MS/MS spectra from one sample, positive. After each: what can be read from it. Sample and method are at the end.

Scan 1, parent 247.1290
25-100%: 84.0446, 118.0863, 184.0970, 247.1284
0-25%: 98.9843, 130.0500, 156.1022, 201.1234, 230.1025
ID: Likely gamma-glutamylvaline, CC(C)C(NC(=O)CCC(N)C(=O)O)C(=O)O (C10H18N2O5, [M+H]+). Likely class: Carboxylic acids and derivatives. Observed at 0.5 min.
Peaks: m/z 84.0446 C4H6NO+; m/z 118.0863 C5H12NO2+; m/z 130.0500 C5H8NO3+; m/z 156.1022 C8H14NO2+ (C2H5NO3 lost); m/z 184.0970 C9H14NO3+ (CH5NO2 lost); m/z 201.1234 C9H17N2O3+ (CH2O2 lost); m/z 230.1025 C10H16NO5+ (NH3 lost); m/z 247.1284 C10H19N2O5+ precursor
Possible structures for C10H18N2O5 [M+H]+ (probability): 72% gamma-glutamylvaline, CC(C)C(NC(=O)CCC(N)C(=O)O)C(=O)O; 8% 2-amino-5-[[(1S)-1-carboxybutyl]amino]-5-oxopentanoic acid, CCCC(NC(=O)CCC(N)C(=O)O)C(=O)O; 20% not listed

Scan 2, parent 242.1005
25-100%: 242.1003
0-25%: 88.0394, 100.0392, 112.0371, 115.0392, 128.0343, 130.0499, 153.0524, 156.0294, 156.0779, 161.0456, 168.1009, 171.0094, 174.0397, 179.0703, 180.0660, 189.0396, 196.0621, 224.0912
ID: The ion is C9H17NNaO5+. Observed at 0.6 min.

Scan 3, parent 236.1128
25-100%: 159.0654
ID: [M+NH4]+ of C9H14O6; best candidate, uncertain: triacetin, CC(=O)OCC(COC(C)=O)OC(C)=O. Observed at 0.8 min.
Peaks: m/z 159.0654 C7H11O4+ (C2H7NO2 lost)
Possible structures for C9H14O6 [M+NH4]+ (probability): 55% triacetin, CC(=O)OCC(COC(C)=O)OC(C)=O; 4% 1,1-diacetyloxypropan-2-yl acetate, CC(=O)OC(C)C(OC(C)=O)OC(C)=O; 41% not listed

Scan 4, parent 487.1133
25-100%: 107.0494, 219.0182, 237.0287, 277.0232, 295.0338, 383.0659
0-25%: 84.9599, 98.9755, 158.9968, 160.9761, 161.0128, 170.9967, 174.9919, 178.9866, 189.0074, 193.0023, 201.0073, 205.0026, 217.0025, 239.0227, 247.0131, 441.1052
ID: Small ions: 107.0494 C7H7O+. Formula candidates: C18H23N4O10S+ (94% of fragment height). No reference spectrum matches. Observed at 1.5 min.

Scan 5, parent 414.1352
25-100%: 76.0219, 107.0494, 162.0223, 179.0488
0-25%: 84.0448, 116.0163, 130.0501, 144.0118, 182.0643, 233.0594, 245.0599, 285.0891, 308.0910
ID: [M+H]+ of C17H23N3O7S; a weak lead is S-(4-Hydroxybenzyl)glutathione, NC(CCC(=O)NC(CSCc1ccc(O)cc1)C(=O)NCC(=O)O)C(=O)O or something close to it. Likely class: Carboxylic acids and derivatives. Observed at 1.6 min.
Peaks: m/z 76.0219 C2H6NS+; m/z 84.0448 C4H6NO+; m/z 107.0494 C7H7O+; m/z 116.0163 C4H6NOS+; m/z 130.0501 C5H8NO3+; m/z 144.0118 C5H6NO2S+; m/z 162.0223 C5H8NO3S+; m/z 182.0643 C9H12NOS+; m/z 245.0599 C9H13N2O4S+; m/z 308.0910 C10H18N3O6S+
Possible structures for C17H23N3O7S [M+H]+ (probability): 17% S-(4-Hydroxybenzyl)glutathione, NC(CCC(=O)NC(CSCc1ccc(O)cc1)C(=O)NCC(=O)O)C(=O)O; 3% NC(CCC(=O)NC(CSCc1ccccc1O)C(=O)NCC(=O)O)C(=O)O; 80% not listed

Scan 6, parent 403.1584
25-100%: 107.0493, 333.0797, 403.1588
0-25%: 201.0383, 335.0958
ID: Best ion formula, uncertain: C16H28NaO10+. This scan alone may not settle the call. Observed at 1.6 min.
Peaks: m/z 107.0493 C7H7O+; m/z 201.0383 C6H10NaO6+; m/z 333.0797 C11H18NaO10+ (C5H10 lost); m/z 335.0958 C11H20NaO10+ (C5H8 lost); m/z 403.1588 C16H28NaO10+ precursor

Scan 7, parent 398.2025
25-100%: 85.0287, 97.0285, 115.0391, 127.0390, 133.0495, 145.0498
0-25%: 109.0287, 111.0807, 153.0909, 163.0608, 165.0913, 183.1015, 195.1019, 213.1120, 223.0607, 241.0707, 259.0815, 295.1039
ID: [M+NH4]+ of C16H28O10; a weak lead is C=C(C)CCOC1OC(COC2OCC(O)C(O)C2O)C(O)C(O)C1O or something close to it. Likely class: Fatty Acyls. Observed at 1.7 min.
Peaks: m/z 85.0287 C4H5O2+; m/z 97.0285 C5H5O2+; m/z 109.0287 C6H5O2+; m/z 111.0807 C7H11O+; m/z 115.0391 C5H7O3+; m/z 127.0390 C6H7O3+; m/z 133.0495 C5H9O4+; m/z 145.0498 C6H9O4+; m/z 153.0909 C9H13O2+; m/z 163.0608 C6H11O5+; m/z 165.0913 C10H13O2+; m/z 183.1015 C10H15O3+; m/z 195.1019 C11H15O3+; m/z 213.1120 C11H17O4+; m/z 295.1039 C11H19O9+
Possible structures for C16H28O10 [M+NH4]+ (probability): 8% C=C(C)CCOC1OC(COC2OCC(O)C(O)C2O)C(O)C(O)C1O; 5% C=C(C)CCOC1OC(COC2OC(CO)C(O)C2O)C(O)C(O)C1O; 5% CCC=CCOC1OC(COC2OCC(O)C(O)C2O)C(O)C(O)C1O; 82% not listed

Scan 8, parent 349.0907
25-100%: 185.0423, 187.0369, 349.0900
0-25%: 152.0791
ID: [M+Na]+ of C15H18O8; a weak lead is O=C(O)C=Cc1ccc(OC2OC(CO)C(O)C(O)C2O)cc1 or something close to it. Observed at 1.8 min.
Peaks: m/z 185.0423 C6H10NaO5+; m/z 187.0369 C9H8NaO3+; m/z 349.0900 C15H18NaO8+ precursor
Possible structures for C15H18O8 [M+Na]+ (probability): 26% O=C(O)C=Cc1ccc(OC2OC(CO)C(O)C(O)C2O)cc1; 10% Coumaroyl Hexoside, O=C(C=Cc1ccc(O)cc1)OC1OC(CO)C(O)C(O)C1O; 6% O=C(O)C=Cc1ccccc1OC1OC(CO)C(O)C(O)C1O; 4% O=C(C=Cc1ccccc1O)OC1OC(CO)C(O)C(O)C1O; 54% not listed

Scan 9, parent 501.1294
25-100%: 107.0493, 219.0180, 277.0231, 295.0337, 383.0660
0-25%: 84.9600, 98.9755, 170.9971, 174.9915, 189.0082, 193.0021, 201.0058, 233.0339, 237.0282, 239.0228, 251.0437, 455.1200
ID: Likely metal adduct ion. Observed at 1.9 min.

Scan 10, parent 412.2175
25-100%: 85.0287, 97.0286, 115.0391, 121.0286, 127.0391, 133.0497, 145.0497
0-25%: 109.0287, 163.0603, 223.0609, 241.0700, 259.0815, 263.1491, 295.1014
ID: [M+NH4]+ of C17H30O10; probably 3-Hexenylvicianoside, CCC=CCCOC1OC(COC2OCC(O)C(O)C2O)C(O)C(O)C1O or a near isomer. Likely class: Fatty Acyls. Observed at 1.9 min.
Peaks: m/z 85.0287 C4H5O2+; m/z 97.0286 C5H5O2+; m/z 109.0287 C6H5O2+; m/z 115.0391 C5H7O3+; m/z 121.0286 C7H5O2+; m/z 127.0391 C6H7O3+; m/z 133.0497 C5H9O4+; m/z 145.0497 C6H9O4+; m/z 163.0603 C6H11O5+; m/z 223.0609 C11H11O5+; m/z 263.1491 C12H23O6+; m/z 295.1014 C11H19O9+
Possible structures for C17H30O10 [M+NH4]+ (probability): 39% 3-Hexenylvicianoside, CCC=CCCOC1OC(COC2OCC(O)C(O)C2O)C(O)C(O)C1O; 9% CCC=CCCOC1OC(COC2OC(CO)C(O)C2O)C(O)C(O)C1O; 4% CCC=CCCOC1OC(COC2OCC(O)(CO)C2O)C(O)C(O)C1O; 48% not listed

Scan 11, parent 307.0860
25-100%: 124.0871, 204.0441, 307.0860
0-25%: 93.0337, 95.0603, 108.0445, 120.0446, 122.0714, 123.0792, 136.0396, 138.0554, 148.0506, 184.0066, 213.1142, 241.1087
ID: Likely Cc1cc(C)nc(NS(=O)(=O)c2ccc(NC=O)cc2)n1 (C13H14N4O3S, [M+H]+). Likely class: Benzene and substituted derivatives. Observed at 2.0 min.
Peaks: m/z 93.0337 C6H5O+; m/z 95.0603 C5H7N2+; m/z 108.0445 C6H6NO+; m/z 120.0446 C7H6NO+; m/z 122.0714 C6H8N3+; m/z 123.0792 C6H9N3+•; m/z 124.0871 C6H10N3+; m/z 136.0396 C7H6NO2+; m/z 138.0554 C7H8NO2+; m/z 148.0506 C7H6N3O+; m/z 184.0066 C7H6NO3S+; m/z 204.0441 C6H10N3O3S+; m/z 213.1142 C12H13N4+ (CH2O3S lost); m/z 241.1087 C13H13N4O+ (H2O2S lost); m/z 307.0860 C13H15N4O3S+ precursor
Possible structures for C13H14N4O3S [M+H]+ (probability): 73% Cc1cc(C)nc(NS(=O)(=O)c2ccc(NC=O)cc2)n1; 27% not listed

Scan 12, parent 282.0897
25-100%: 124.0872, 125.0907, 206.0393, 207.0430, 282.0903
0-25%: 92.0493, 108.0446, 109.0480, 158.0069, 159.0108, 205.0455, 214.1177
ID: Small ions: 108.0446 C6H6NO+, 92.0493 C6H6N+. No confident formula. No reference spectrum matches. Observed at 2.0 min.

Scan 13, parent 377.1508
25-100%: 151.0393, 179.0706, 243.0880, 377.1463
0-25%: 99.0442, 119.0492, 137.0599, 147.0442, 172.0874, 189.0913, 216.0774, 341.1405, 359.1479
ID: Formula candidates: C22H21N2O4+ (86% of fragment height). The first would be C22H20N2O4 as [M+H]+. Under C22H21N2O4+: peaks explained: 189.0913 C12H13O2+, 179.0706 C10H11O3+, 151.0393 C8H7O3+, 147.0442 C9H7O2+, 137.0599 C8H9O2+, 119.0492 C8H7O+, 99.0442 C5H7O2+. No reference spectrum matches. Observed at 2.0 min.

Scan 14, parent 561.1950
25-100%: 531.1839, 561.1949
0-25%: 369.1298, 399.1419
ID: The ion is C26H34NaO12+. This scan alone may not settle the call. Observed at 2.0 min.
Peaks: m/z 369.1298 C19H22NaO6+; m/z 399.1419 C20H24NaO7+; m/z 531.1839 C25H32NaO11+ (CH2O lost); m/z 561.1949 C26H34NaO12+ precursor
Possible structures for C26H34O12 [M+Na]+ (probability): 11% Diosbulbinoside F, COC(=O)C1CC(O)CC2C1=C(OC1OC(CO)C(O)C(O)C1O)CC1C(=O)OC(c3ccoc3)CC12C; 89% not listed

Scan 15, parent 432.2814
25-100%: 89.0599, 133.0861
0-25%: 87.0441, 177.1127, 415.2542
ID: Likely Nonaethylene glycol, OCCOCCOCCOCCOCCOCCOCCOCCOCCO (C18H38O10, [M+NH4]+). Likely class: Organooxygen compounds. Observed at 2.1 min.
Peaks: m/z 87.0441 C4H7O2+; m/z 89.0599 C4H9O2+; m/z 133.0861 C6H13O3+; m/z 177.1127 C8H17O4+; m/z 415.2542 C18H39O10+ (NH3 lost)
Possible structures for C18H38O10 [M+NH4]+ (probability): 88% Nonaethylene glycol, OCCOCCOCCOCCOCCOCCOCCOCCOCCO; 12% not listed

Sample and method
Organism or sample type: Cucumis melo
Mass spectrometer: Q Exactive
Treatment: Pseudomonas 1606
Material: root
Dataset: bacterized plants
